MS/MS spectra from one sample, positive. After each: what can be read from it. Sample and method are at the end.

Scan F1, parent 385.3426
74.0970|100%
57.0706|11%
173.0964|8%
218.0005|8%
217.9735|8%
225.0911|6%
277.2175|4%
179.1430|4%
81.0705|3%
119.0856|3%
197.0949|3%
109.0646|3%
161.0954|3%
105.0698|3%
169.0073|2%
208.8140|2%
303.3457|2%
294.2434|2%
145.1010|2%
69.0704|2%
Likely formula C22H44N2O3 ([M+H]+, ion C22H45N2O3+). Confidence 0.75. tR 555 s.
Peak assignments: 57.0706 C4H9+; 74.0970 C4H12N+; 173.0964 C12H13O+

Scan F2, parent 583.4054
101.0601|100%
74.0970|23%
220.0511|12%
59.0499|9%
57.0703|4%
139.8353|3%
Small ions: 101.0601 C5H9O2+, 74.0970 C4H12N+. tR 556 s.

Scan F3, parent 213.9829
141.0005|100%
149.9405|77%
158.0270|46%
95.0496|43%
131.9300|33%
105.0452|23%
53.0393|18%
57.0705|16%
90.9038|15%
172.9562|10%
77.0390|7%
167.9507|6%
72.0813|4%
Reads as inorganic or metal-containing ion. This scan alone may not settle the call. Confidence 0.78. tR 558 s.

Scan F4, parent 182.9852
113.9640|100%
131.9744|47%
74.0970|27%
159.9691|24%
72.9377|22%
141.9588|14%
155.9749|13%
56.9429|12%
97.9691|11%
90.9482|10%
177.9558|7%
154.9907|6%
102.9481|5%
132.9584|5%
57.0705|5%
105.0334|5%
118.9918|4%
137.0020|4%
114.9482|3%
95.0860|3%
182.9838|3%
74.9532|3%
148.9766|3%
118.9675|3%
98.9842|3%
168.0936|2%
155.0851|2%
Reads as inorganic or metal-containing ion. Confidence 0.80. tR 567 s.

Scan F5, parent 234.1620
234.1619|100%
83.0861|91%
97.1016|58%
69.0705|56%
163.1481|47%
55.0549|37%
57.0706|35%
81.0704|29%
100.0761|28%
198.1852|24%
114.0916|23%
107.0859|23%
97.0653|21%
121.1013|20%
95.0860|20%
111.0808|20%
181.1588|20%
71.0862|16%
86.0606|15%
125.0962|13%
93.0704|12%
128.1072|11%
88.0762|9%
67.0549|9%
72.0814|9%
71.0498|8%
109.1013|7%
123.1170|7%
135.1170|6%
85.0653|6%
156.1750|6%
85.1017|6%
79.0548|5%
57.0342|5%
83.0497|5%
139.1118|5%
Ion formula probably C12H25ClNO+. Confidence 0.54. tR 564 s.
Possible structures for C12H24ClNO [M+H]+ (probability): 12-chlorododecanamide, NC(=O)CCCCCCCCCCCCl 0.37; something else 0.63
Peak assignments: 55.0549 C4H7+; 57.0342 C3H5O+; 57.0706 C4H9+; 67.0549 C5H7+; 69.0705 C5H9+; 71.0498 C4H7O+; 71.0862 C5H11+; 72.0814 C4H10N+; 79.0548 C6H7+; 81.0704 C6H9+; 83.0497 C5H7O+; 83.0861 C6H11+; 85.0653 C5H9O+; 85.1017 C6H13+; 86.0606 C4H8NO+; 88.0762 C4H10NO+; 93.0704 C7H9+; 95.0860 C7H11+; 97.0653 C6H9O+; 97.1016 C7H13+; 100.0761 C5H10NO+; 107.0859 C8H11+; 109.1013 C8H13+; 111.0808 C7H11O+; 114.0916 C6H12NO+; 121.1013 C9H13+; 123.1170 C9H15+; 125.0962 C8H13O+; 128.1072 C7H14NO+; 156.1750 C10H22N+ (C2H3ClO lost); 198.1852 C12H24NO+ (HCl lost); 234.1619 precursor

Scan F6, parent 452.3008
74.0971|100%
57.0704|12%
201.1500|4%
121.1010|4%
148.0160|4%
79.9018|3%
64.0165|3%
Ion formula probably C25H42NO6+. Another ion of the same compound would help confirm this. Confidence 0.56. tR 564 s.
Peak assignments: 57.0704 C4H9+; 74.0971 C4H12N+

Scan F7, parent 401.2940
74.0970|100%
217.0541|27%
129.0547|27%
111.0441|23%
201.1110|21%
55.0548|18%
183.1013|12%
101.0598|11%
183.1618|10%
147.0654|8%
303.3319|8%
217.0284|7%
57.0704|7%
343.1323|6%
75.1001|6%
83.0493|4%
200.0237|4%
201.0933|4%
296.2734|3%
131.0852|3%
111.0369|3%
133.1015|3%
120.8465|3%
Small ions: 147.0654 C6H11O4+, 129.0547 C6H9O3+, 111.0441 C6H7O2+, 101.0598 C5H9O2+, 74.0970 C4H12N+, 57.0704 C4H9+, 55.0548 C4H7+. tR 558 s.

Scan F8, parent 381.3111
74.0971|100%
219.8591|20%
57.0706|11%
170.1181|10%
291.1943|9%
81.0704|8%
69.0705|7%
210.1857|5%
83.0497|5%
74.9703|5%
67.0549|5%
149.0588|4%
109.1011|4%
Ion formula probably C22H41N2O3+. Confidence 0.50. tR 561 s.
Possible structures for C22H40N2O3 [M+H]+ (probability): CC(=O)NC(C)C(=O)C1CCCC(CCCCC(=O)NCC(C)C)CC1C 0.11; something else 0.89
Peak assignments: 57.0706 C4H9+; 67.0549 C5H7+; 69.0705 C5H9+; 74.0971 C4H12N+; 81.0704 C6H9+; 83.0497 C5H7O+; 109.1011 C8H13+; 170.1181 C9H16NO2+; 210.1857 C13H24NO+

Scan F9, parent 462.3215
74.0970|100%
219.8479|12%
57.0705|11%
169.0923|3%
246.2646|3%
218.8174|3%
Small ions: 74.0970 C4H12N+. Formula candidates: C27H44NO5+, score 0.45. tR 554 s.

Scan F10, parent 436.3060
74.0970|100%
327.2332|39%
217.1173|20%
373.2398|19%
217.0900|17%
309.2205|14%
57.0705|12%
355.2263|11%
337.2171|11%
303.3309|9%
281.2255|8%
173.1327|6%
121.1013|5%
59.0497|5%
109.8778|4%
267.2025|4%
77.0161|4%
Ion formula probably C25H42NO5+. This scan alone may not settle the call. Confidence 0.72. tR 556 s.
Peak assignments: 57.0705 C4H9+; 59.0497 C3H7O+; 74.0970 C4H12N+; 121.1013 C9H13+; 173.1327 C13H17+; 327.2332 C22H31O2+; 337.2171 C23H29O2+ (C2H13NO3 lost)

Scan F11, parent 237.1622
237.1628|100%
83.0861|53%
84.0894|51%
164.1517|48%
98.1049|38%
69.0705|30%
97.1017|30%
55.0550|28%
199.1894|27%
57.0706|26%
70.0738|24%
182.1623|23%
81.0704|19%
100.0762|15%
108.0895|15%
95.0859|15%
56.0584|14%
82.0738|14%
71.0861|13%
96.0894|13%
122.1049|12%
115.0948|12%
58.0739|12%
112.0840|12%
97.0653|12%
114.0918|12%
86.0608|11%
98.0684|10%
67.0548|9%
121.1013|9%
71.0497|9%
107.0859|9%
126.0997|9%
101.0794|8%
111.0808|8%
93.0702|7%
Small ions: 121.1013 C9H13+, 107.0859 C8H11+, 100.0762 C5H10NO+, 97.1017 C7H13+, 95.0859 C7H11+, 93.0702 C7H9+, 83.0861 C6H11+, 81.0704 C6H9+, 71.0861 C5H11+, 71.0497 C4H7O+, 69.0705 C5H9+, 67.0548 C5H7+. tR 564 s.

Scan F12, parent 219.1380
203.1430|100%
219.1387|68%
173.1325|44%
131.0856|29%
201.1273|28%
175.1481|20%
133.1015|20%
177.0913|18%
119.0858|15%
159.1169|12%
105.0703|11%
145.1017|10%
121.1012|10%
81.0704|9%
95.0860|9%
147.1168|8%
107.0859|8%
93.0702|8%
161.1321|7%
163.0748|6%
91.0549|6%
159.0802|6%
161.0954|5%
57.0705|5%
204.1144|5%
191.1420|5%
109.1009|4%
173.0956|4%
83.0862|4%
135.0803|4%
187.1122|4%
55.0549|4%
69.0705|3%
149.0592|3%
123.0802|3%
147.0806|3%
Composition C14H19O2+; not identified further. Confidence 0.99. tR 559 s.
Peak assignments: 57.0705 C4H9+; 81.0704 C6H9+; 91.0549 C7H7+; 93.0702 C7H9+; 95.0860 C7H11+; 105.0703 C8H9+; 107.0859 C8H11+; 109.1009 C8H13+; 119.0858 C9H11+; 121.1012 C9H13+ (C5H6O2 lost); 131.0856 C10H11+ (C4H8O2 lost); 133.1015 C10H13+ (C4H6O2 lost); 145.1017 C11H13+ (C3H6O2 lost); 147.1168 C11H15+ (C3H4O2 lost); 159.0802 C11H11O+ (C3H8O lost); 159.1169 C12H15+ (C2H4O2 lost); 161.1321 C12H17+ (C2H2O2 lost); 173.0956 C12H13O+ (C2H6O lost); 173.1325 C13H17+ (CH2O2 lost); 175.1481 C13H19+ (CO2 lost); 177.0913 C11H13O2+ (C3H6 lost); 201.1273 C14H17O+ (H2O lost); 219.1387 precursor

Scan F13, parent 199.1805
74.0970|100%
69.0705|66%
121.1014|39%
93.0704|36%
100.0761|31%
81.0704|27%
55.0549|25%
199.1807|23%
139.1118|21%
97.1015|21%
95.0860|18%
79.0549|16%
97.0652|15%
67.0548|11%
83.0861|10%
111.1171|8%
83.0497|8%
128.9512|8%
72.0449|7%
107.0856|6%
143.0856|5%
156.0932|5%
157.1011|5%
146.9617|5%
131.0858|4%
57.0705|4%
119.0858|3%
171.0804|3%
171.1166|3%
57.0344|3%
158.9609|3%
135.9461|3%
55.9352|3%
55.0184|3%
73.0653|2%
Likely formula C11H22N2O ([M+H]+, ion C11H23N2O+). This scan alone may not settle the call. Confidence 0.90. tR 562 s.
Possible structures for C11H22N2O [M+H]+ (probability): 3-cyclohexyl-1,1-diethylurea, CCN(CC)C(=O)NC1CCCCC1 0.12; 3-(cyclopentylmethyl)-1,1-diethylurea, CCN(CC)C(=O)NCC1CCCC1 0.03; something else 0.85
Peak assignments: 55.0549 C4H7+; 67.0548 C5H7+; 69.0705 C5H9+; 72.0449 C3H6NO+; 74.0970 C4H12N+; 79.0549 C6H7+; 81.0704 C6H9+; 83.0497 C5H7O+; 83.0861 C6H11+; 93.0704 C7H9+; 95.0860 C7H11+; 97.0652 C6H9O+; 97.1015 C7H13+; 100.0761 C5H10NO+ (C6H13N lost); 107.0856 C8H11+ (C3H12N2O lost); 111.1171 C8H15+ (C3H8N2O lost); 121.1014 C9H13+ (C2H10N2O lost); 139.1118 C9H15O+ (C2H8N2 lost); 199.1807 precursor

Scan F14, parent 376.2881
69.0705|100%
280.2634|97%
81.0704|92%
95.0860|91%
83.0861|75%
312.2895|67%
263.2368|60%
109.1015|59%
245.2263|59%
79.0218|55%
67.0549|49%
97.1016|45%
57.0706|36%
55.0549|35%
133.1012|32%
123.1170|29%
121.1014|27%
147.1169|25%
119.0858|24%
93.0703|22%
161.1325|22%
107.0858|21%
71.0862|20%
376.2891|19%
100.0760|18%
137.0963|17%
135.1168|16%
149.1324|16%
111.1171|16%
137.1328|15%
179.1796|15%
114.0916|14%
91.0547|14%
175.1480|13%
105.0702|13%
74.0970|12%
Small ions: 161.1325 C12H17+, 147.1169 C11H15+, 137.1328 C10H17+, 137.0963 C9H13O+, 135.1168 C10H15+, 133.1012 C10H13+, 123.1170 C9H15+, 121.1014 C9H13+, 119.0858 C9H11+, 114.0916 C6H12NO+, 111.1171 C8H15+, 109.1015 C8H13+, 107.0858 C8H11+, 105.0702 C8H9+, 100.0760 C5H10NO+, 97.1016 C7H13+, 95.0860 C7H11+, 93.0703 C7H9+, 91.0547 C7H7+, 83.0861 C6H11+, 81.0704 C6H9+, 74.0970 C4H12N+, 69.0705 C5H9+, 67.0549 C5H7+. Formula candidates: C20H42NO3S+, score 0.44. tR 563 s.

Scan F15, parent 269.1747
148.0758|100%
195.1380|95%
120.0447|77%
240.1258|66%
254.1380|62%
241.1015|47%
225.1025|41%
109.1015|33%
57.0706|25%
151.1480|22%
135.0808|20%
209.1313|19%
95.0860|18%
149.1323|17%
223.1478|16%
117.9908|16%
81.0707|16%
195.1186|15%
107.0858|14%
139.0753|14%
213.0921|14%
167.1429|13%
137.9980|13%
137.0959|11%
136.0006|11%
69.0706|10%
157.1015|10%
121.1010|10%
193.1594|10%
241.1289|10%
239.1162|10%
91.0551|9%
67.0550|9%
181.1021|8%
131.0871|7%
Composition C15H25O4+; not identified further. This scan alone may not settle the call. Some main peaks are unassigned, so the spectrum may be mixed. tR 565 s.

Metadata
Source given for the study: environmental samples
MS platform: Q Exactive
Preparation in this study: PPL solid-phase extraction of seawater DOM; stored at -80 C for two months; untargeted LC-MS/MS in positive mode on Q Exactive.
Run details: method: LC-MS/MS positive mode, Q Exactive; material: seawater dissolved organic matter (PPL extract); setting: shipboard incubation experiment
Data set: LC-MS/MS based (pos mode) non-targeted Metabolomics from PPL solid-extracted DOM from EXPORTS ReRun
